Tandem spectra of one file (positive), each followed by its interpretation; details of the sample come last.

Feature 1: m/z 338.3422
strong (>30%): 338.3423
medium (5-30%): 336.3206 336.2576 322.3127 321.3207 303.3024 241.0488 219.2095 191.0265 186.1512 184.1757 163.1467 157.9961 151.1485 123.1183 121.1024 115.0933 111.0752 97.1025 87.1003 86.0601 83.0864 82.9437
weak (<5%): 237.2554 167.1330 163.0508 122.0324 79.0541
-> Tentative composition C22H44NO+. This scan alone may not settle the call. It comes off at 711 s.

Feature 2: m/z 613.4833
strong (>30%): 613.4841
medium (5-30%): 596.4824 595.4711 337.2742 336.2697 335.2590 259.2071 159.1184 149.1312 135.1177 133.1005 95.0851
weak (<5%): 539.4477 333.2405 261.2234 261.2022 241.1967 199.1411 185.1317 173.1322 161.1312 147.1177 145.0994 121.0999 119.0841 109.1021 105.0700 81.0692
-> C39H65O5+; most likely C39H64O5 as [M+H]+. No structure assigned. It comes off at 712 s.

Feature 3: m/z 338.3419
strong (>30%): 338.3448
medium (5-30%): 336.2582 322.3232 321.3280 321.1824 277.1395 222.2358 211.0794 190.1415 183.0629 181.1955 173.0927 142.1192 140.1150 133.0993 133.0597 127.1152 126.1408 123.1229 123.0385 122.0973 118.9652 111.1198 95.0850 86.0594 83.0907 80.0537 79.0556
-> Low-mass fragments fit 95.0850 C7H11+, 86.0594 C4H8NO+. It comes off at 712 s.

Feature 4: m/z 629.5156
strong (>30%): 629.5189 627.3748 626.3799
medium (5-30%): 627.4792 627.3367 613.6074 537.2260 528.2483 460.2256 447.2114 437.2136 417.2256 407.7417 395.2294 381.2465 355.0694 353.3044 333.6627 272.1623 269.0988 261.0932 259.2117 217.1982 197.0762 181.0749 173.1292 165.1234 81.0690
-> Low-mass fragments fit 165.1234 C6H17N2O3+. It comes off at 713 s.

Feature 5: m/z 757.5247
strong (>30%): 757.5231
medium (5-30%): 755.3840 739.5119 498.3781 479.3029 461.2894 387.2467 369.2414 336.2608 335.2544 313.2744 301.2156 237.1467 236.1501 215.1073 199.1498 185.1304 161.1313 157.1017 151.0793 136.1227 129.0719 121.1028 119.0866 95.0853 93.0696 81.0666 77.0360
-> Tentative composition C45H73O9+. This scan alone may not settle the call. It comes off at 714 s.

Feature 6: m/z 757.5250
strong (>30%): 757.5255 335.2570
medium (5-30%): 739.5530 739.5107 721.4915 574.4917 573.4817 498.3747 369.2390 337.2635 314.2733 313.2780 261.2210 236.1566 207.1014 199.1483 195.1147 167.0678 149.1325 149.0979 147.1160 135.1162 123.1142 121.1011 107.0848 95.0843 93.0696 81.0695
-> Tentative composition C45H73O9+. It comes off at 714 s.

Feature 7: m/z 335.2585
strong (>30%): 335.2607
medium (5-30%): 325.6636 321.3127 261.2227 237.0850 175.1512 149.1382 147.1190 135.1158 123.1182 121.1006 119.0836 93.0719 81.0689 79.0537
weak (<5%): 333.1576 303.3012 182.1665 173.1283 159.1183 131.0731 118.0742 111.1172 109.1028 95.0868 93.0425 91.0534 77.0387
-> Low-mass fragments fit 121.1006 C9H13+, 111.1172 C8H15+, 79.0537 C6H7+, 77.0387 C6H5+. It comes off at 716 s.

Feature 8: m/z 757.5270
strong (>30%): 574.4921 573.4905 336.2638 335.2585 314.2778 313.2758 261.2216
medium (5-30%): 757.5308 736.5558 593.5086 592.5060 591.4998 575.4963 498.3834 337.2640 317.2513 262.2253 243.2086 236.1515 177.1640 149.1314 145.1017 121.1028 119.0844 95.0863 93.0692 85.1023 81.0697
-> Tentative composition C45H73O9+. This scan alone may not settle the call. It comes off at 717 s.

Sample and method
Species: Citrus sinensis
Instrument: maXis 4G
Preparation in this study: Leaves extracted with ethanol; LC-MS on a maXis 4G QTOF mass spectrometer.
This injection: extract: ethanol; material: leaf; method: maXis 4G LC-MS
Study: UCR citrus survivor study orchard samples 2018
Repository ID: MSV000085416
